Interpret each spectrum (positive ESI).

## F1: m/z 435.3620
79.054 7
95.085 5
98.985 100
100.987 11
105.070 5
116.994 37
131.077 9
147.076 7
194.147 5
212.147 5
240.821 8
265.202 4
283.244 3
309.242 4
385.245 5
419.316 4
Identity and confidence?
Composition C24H52O4P+; not identified further. A better scan would help confirm this. RT = 603 s

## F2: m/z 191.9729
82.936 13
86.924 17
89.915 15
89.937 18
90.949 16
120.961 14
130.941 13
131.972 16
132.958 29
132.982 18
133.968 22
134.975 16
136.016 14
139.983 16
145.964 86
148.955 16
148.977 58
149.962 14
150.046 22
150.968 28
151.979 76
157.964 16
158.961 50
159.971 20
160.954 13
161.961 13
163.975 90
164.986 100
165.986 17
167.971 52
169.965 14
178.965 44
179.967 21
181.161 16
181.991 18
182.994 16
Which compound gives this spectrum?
Mass differences fit CH2O to 161.961, C2H2O to 149.962. RT = 632 s

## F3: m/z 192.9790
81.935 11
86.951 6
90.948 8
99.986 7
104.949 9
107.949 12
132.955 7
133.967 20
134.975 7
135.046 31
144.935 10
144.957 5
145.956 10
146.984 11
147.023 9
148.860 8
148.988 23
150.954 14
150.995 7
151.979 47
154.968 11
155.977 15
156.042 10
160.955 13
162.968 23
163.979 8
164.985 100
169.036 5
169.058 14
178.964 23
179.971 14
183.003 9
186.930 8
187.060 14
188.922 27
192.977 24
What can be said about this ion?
Mass differences fit CO to 164.985, CH2O to 162.968, CO2 to 148.988. RT = 654 s

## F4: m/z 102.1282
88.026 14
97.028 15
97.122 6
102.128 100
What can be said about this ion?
Tentative composition C6H16N+. RT = 672 s

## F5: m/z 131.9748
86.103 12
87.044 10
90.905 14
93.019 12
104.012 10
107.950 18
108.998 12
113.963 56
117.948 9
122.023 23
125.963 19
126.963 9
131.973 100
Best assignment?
Mass differences fit H2O to 113.963. RT = 675 s

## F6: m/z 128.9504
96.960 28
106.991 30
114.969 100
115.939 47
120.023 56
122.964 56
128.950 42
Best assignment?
Likely formula C2H2Cl2O2 ([M+H]+, ion C2H3Cl2O2+). Much of the strong signal is not assigned to this ion. RT = 677 s

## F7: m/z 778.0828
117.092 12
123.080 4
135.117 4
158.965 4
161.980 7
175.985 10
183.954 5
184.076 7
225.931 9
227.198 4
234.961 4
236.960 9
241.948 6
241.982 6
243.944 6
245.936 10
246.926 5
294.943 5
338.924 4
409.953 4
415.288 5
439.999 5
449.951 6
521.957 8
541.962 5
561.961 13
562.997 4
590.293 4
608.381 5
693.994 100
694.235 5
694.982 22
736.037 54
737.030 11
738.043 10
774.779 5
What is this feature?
Mass differences fit C3H6 to 736.037. RT = 696 s

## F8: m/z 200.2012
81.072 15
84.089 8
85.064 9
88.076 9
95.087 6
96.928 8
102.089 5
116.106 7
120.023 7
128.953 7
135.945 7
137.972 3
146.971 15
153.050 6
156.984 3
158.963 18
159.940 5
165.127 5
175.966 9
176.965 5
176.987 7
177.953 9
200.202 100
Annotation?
Likely formula C12H25NO ([M+H]+, ion C12H26NO+). RT = 698 s

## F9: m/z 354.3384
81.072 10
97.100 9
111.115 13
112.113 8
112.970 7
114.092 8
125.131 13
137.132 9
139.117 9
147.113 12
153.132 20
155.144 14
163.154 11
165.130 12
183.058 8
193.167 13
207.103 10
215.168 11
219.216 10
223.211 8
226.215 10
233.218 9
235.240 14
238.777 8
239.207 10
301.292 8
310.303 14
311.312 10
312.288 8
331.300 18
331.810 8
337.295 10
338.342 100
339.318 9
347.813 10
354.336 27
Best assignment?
Tentative composition C22H44NO2+. A better scan would help confirm this. RT = 719 s

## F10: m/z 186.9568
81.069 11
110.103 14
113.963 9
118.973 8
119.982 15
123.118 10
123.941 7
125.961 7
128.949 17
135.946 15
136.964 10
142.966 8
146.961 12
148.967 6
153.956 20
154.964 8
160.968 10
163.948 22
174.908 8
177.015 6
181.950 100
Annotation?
Likely inorganic or metal-containing ion. A better scan would help confirm this. (p = 0.73). RT = 755 s

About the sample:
Acquired on: maXis
Sample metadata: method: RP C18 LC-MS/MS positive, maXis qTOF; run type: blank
Data set: AMG 500 antibiotics 09222016
Repository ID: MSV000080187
